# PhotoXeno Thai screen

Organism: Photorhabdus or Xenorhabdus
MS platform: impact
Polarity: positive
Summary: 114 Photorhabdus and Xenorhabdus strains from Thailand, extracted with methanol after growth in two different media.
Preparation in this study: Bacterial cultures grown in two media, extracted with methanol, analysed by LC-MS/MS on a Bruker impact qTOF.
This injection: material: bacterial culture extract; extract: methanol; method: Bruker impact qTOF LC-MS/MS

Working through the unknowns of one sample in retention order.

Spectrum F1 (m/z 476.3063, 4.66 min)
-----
474.2001/0.032
460.2863/0.055
459.2816/0.213 C20H43O11+ (loss of NH3)
391.1612/0.034
285.1260/0.058
265.1622/0.049
265.1234/0.030
239.0912/0.034
230.1368/0.030
223.1541/0.049 C10H23O5+
221.1380/0.074
211.1445/0.072 C16H19+
197.1280/0.036
188.0705/0.035
183.0781/0.031
177.1124/0.461
175.0948/0.035
174.0572/0.032
166.0860/0.054
159.0922/0.149
156.0755/0.031
133.0853/1.000
132.0775/0.047
131.0692/0.042
120.0799/0.080
111.0426/0.047 C6H7O2+
110.0706/0.033
99.0448/0.047 C5H7O2+
-----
[M+NH4]+ of C20H42O11, probably decaethylene glycol, OCCOCCOCCOCCOCCOCCOCCOCCOCCOCCO. Likely class: Organooxygen compounds.
Chance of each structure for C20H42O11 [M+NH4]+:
decaethylene glycol, OCCOCCOCCOCCOCCOCCOCCOCCOCCOCCO (0.81)
other (0.19)

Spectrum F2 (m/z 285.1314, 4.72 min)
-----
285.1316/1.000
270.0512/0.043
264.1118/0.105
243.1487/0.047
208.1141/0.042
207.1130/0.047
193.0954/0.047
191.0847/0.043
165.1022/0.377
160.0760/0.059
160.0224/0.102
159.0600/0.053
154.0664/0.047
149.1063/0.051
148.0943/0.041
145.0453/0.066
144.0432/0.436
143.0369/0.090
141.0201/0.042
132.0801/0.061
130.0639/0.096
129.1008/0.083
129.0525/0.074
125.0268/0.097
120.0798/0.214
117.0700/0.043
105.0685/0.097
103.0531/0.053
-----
Neutral losses: C6H12O6 to 105.0685. Small ions: 148.0943 C6H14NO3+. Tentative formulas, best first: C15H17N4O2+ (75% of fragment height).

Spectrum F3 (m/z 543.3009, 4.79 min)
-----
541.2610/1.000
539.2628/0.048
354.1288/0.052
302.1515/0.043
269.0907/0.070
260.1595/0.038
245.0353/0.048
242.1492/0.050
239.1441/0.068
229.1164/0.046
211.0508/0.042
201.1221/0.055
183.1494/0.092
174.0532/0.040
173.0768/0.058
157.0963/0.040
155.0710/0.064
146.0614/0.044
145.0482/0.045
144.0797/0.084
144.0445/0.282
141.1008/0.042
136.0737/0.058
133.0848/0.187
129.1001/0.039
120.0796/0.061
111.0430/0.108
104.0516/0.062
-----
Best ion formula, uncertain: C24H47O13+. A better scan would help confirm this. Some main peaks are unassigned, so the spectrum may be mixed.

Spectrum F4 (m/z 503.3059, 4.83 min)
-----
503.3073/0.063 C22H47O12+ precursor
343.1301/0.028
283.1743/0.035
270.1812/0.034
265.1637/0.036
263.1399/0.065 C19H19O+
257.0982/0.036
239.1452/0.030
221.1380/0.036
201.1244/0.037
198.1132/0.036
178.1153/0.050
177.1116/0.311
175.0960/0.034
173.0904/0.029
167.0818/0.034
166.0859/0.044
146.0601/0.032
144.0446/0.062
134.0891/0.106
133.0851/1.000
131.0686/0.078
129.1014/0.043
120.0796/0.073
117.0892/0.031
102.0533/0.031
98.0580/0.030
97.0253/0.031
-----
[M+H]+ of C22H46O12; best candidate, uncertain: undecaethylene glycol, OCCOCCOCCOCCOCCOCCOCCOCCOCCOCCOCCO.
Chance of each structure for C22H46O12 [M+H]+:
undecaethylene glycol, OCCOCCOCCOCCOCCOCCOCCOCCOCCOCCOCCO (0.59)
other (0.41)

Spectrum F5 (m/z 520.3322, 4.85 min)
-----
518.2669/0.095
503.3044/0.141 C22H47O12+ (loss of NH3)
359.1385/0.096
313.1602/0.191
309.1916/0.103
279.1324/0.096
269.0894/0.126
247.1126/0.121 C18H15O+
227.0848/0.100
221.1358/0.110
217.1195/0.087 C14H17O2+
201.1246/0.173 C14H17O+
177.1117/0.270
173.1272/0.083
166.0854/0.120
146.0599/0.108
145.0686/0.116
144.0432/0.110
133.0851/0.811
132.0771/0.093
130.0626/0.210
129.1007/0.090
121.0859/0.102
121.0615/0.093
120.0801/1.000
110.0668/0.090
103.0383/0.205 C4H7O3+
102.0530/0.171
-----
Best ion formula, uncertain: C22H50NO12+. A better scan would help confirm this.

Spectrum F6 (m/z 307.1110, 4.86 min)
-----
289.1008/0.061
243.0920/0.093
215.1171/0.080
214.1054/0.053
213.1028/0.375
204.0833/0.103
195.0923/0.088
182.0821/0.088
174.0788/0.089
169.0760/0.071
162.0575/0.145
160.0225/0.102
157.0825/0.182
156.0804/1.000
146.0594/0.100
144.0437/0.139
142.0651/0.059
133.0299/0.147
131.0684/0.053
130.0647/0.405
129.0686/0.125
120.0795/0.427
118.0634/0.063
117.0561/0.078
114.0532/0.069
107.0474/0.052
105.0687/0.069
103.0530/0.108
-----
Reads as calcium adduct ion (CaC17H19N2O+).

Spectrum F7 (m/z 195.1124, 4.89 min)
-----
193.0903/0.388
169.1308/0.394
167.0837/0.352
154.0708/0.612
153.0691/0.297
152.0596/0.315
149.1062/0.563 C9H13N2+ (loss of CH2O2)
144.0432/0.570
141.1387/0.352
136.0989/0.370
135.0923/0.545 C8H11N2+ (loss of C2H4O2)
135.0440/0.655 C8H7O2+ (loss of C2H8N2)
133.0992/0.291
132.0725/0.315
130.0637/0.442 C9H8N+ (loss of CH7NO2)
126.0533/0.291 C6H8NO2+ (loss of C4H7N)
125.0706/0.406 C6H9N2O+ (loss of C4H6O)
121.0748/1.000 C7H9N2+ (loss of C3H6O2)
119.0681/0.297
118.0647/0.885 C8H8N+ (loss of C2H7NO2)
116.9752/0.327
116.0498/0.618 C8H6N+ (loss of C2H9NO2)
108.0798/0.321 C7H10N+ (loss of C3H5NO2)
107.0485/0.533 C7H7O+ (loss of C3H8N2O)
106.9888/0.455
105.0687/0.715 C8H9+ (loss of C2H6N2O2)
103.0536/0.303 C8H7+ (loss of C2H8N2O2)
98.0586/0.303 C5H8NO+ (loss of C5H7NO)
-----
Best ion formula, uncertain: C10H15N2O2+.

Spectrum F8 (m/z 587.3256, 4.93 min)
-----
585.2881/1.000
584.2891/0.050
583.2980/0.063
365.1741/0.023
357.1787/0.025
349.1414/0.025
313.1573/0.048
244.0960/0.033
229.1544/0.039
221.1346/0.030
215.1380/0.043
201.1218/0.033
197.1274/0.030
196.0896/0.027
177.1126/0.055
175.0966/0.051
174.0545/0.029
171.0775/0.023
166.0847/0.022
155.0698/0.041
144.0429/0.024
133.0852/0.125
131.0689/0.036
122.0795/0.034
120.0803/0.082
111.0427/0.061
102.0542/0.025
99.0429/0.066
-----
Best ion formula, uncertain: C26H51O14+. A better scan would help confirm this. Some main peaks are unassigned, so the spectrum may be mixed.

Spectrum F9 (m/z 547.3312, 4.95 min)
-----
547.3314/0.050 C24H51O13+ precursor
365.1714/0.048
328.1854/0.033
265.1653/0.020
263.1398/0.021
259.1077/0.023
255.1324/0.035
230.1214/0.020
229.1178/0.123
221.1386/0.071
219.1354/0.034
217.1070/0.123 C10H17O5+
201.1232/0.124
193.0975/0.046
191.0824/0.055 C15H11+
178.1152/0.032
177.1123/0.320
175.0961/0.026
173.0803/0.137 C8H13O4+
155.0699/0.028
149.0699/0.082
134.0886/0.037
133.0852/1.000
131.0696/0.044
117.0903/0.025
111.0427/0.048 C6H7O2+
107.0691/0.024
101.0589/0.027
-----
[M+H]+ of C24H50O13, probably dodecaethylene glycol, OCCOCCOCCOCCOCCOCCOCCOCCOCCOCCOCCOCCO. Likely class: Organooxygen compounds.
Chance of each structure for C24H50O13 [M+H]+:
dodecaethylene glycol, OCCOCCOCCOCCOCCOCCOCCOCCOCCOCCOCCOCCO (0.82)
other (0.18)

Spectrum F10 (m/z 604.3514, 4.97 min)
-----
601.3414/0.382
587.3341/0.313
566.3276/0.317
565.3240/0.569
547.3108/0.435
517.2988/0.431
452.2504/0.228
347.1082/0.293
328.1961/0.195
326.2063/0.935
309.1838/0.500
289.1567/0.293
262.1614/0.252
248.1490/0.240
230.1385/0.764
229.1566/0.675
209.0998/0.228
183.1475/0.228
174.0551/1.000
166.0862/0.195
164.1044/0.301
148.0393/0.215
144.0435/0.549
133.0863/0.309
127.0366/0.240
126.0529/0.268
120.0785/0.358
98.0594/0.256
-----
Tentative formulas, best first: C30H56NO7P2+ (91% of fragment height).

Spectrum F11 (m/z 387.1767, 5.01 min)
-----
326.1411/0.026
325.1393/0.162 C15H21N2O6+ (loss of C2H6O2)
281.1134/0.088 C13H17N2O5+
263.1045/0.019
259.1074/0.026
237.0871/0.070
231.1134/0.031
220.0804/0.096
219.0765/1.000
213.1040/0.011
194.0996/0.012
194.0633/0.017
193.0971/0.075 C10H13N2O2+
193.0608/0.128 C9H9N2O3+
191.0821/0.012
176.0533/0.027
175.0503/0.171 C9H7N2O2+
173.0809/0.019
160.0503/0.012
155.0699/0.026
150.0744/0.016
149.0702/0.135 C8H9N2O+
147.0551/0.089 C8H7N2O+
132.0438/0.024
111.0427/0.030
108.0724/0.019
107.0691/0.480 C4H11O3+
106.0643/0.011
-----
Best ion formula, uncertain: C17H27N2O8+.

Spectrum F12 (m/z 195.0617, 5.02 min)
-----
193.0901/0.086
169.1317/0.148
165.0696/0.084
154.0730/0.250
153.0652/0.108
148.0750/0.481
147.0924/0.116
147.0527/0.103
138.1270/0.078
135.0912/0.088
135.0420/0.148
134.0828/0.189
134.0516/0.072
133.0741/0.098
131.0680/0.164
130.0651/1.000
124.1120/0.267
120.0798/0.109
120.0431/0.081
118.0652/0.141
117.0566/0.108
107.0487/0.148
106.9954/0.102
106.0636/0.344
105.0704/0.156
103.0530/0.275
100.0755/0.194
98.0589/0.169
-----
Neutral losses: C2H4O2 to 135.0420.

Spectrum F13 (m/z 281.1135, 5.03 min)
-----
270.0537/0.045
238.1237/0.061
221.0921/0.057
220.0888/0.123
219.0768/0.115 C11H11N2O3+ (loss of C2H6O2)
213.0700/0.056
207.1135/0.057 C11H15N2O2+ (loss of C2H2O3)
193.0988/0.073
192.0939/0.123
191.0840/0.089
170.0597/0.051 C11H8NO+
165.1029/0.107 C9H13N2O+
161.1092/0.067
160.0218/0.079 C5H6NO5+
157.0532/0.077
155.0356/0.055
149.0699/0.070 C8H9N2O+
147.0553/0.115 C8H7N2O+
144.0434/0.067 C9H6NO+
131.0670/0.052
131.0475/0.055 C9H7O+
130.0635/0.326 C9H8N+
122.0829/0.074
121.0826/0.097
120.0798/1.000 C8H10N+
114.0555/0.053 C5H8NO2+
105.0691/0.069 C8H9+
103.0525/0.201 C8H7+
-----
Best ion formula, uncertain: C13H17N2O5+.
Chance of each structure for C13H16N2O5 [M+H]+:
H-phe-asp-oh, NC(Cc1ccccc1)C(=O)NC(CC(=O)O)C(=O)O (0.07)
Asp-Phe, NC(CC(=O)O)C(=O)NC(Cc1ccccc1)C(=O)O (0.04)
other (0.89)

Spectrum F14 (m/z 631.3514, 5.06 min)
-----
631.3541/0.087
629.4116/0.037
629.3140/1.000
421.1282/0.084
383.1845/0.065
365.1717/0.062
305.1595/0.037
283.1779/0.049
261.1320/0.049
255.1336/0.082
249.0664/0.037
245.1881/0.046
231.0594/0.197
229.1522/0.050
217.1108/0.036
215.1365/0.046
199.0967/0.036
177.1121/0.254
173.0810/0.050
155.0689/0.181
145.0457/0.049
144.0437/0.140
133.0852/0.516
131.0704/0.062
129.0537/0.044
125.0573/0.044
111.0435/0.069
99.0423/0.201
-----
Best ion formula, uncertain: C28H55O15+.

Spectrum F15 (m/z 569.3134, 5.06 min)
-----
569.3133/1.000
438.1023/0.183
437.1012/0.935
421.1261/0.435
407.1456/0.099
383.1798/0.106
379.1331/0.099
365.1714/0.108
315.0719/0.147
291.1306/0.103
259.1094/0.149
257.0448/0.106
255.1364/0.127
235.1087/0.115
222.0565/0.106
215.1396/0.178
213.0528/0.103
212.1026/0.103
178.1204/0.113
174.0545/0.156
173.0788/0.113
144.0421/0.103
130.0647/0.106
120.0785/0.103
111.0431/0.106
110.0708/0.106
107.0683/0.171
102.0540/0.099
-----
Small ions: 107.0683 C4H11O3+, 102.0540 C4H8NO2+.

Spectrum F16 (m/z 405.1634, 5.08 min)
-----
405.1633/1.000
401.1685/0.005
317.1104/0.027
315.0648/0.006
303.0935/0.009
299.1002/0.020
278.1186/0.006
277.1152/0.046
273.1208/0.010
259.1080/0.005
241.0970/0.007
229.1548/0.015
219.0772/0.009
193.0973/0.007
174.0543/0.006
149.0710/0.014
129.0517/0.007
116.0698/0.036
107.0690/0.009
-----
Neutral losses: C5H8O4 to 273.1208, C6H10O4 to 259.1080. Small ions: 116.0698 C5H10NO2+, 107.0690 C4H11O3+. Tentative formulas, best first: C20H25N2O7+ (88% of fragment height).

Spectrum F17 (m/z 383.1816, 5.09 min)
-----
365.1708/0.130 C18H25N2O6+ (loss of H2O)
321.1447/0.101 C16H21N2O5+ (loss of C2H6O2)
303.1339/0.100 C16H19N2O4+ (loss of C2H8O3)
277.1188/0.040 C14H17N2O4+
260.1107/0.046
259.1077/0.389
255.1340/0.073
249.1237/0.045 C13H17N2O3+
241.0973/0.074
233.1278/0.058 C13H17N2O2+
231.1130/0.286 C13H15N2O2+
217.1067/0.073 C10H17O5+
215.1179/0.078 C13H15N2O+
213.1026/0.093
194.1000/0.043
193.0972/0.360 C10H13N2O2+
175.0505/0.158 C9H7N2O2+
173.0810/0.165 C8H13O4+
167.0811/0.152 C8H11N2O2+
156.0738/0.043
155.0697/0.540 C8H11O3+
150.0739/0.077
149.0703/1.000 C8H9N2O+
147.0550/0.049 C8H7N2O+
123.0904/0.051 C7H11N2+
111.0429/0.339 C6H7O2+
107.0692/0.138 C4H11O3+
101.0584/0.067 C5H9O2+
-----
Best ion formula, uncertain: C18H27N2O7+. A better scan would help confirm this.

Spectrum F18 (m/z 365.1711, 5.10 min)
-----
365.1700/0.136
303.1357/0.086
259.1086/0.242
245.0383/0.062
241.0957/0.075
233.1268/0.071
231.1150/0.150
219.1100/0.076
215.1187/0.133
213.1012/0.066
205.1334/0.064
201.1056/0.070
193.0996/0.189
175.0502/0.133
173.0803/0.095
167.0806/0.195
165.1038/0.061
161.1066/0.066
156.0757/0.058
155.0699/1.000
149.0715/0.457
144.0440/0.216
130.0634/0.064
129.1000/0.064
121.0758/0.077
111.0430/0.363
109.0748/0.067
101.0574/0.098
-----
Tentative formulas, best first: C15H29N2O6S+ (100% of fragment height).

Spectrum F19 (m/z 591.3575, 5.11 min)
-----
591.3569/0.045 C26H55O14+ precursor
435.1458/0.026
422.1271/0.030
421.1289/0.101
417.1311/0.033
407.1432/0.023
383.1776/0.020
365.1724/0.031
343.1668/0.022
309.1951/0.027
307.1655/0.064 C21H23O2+
265.1645/0.037
259.1088/0.032
251.1385/0.031
233.1292/0.030
229.1528/0.021
221.1362/0.062
219.1233/0.023
178.1154/0.037
177.1121/0.381
175.0973/0.043 C8H15O4+
162.0910/0.028
149.0716/0.054
134.0887/0.054
133.0852/1.000
131.0697/0.082
123.0898/0.023
120.0796/0.060
-----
[M+H]+ of C26H54O14; best candidate, uncertain: HO-PEG13-OH, OCCOCCOCCOCCOCCOCCOCCOCCOCCOCCOCCOCCOCCO. Likely class: Organooxygen compounds.
Chance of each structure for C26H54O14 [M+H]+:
HO-PEG13-OH, OCCOCCOCCOCCOCCOCCOCCOCCOCCOCCOCCOCCOCCO (0.58)
other (0.42)
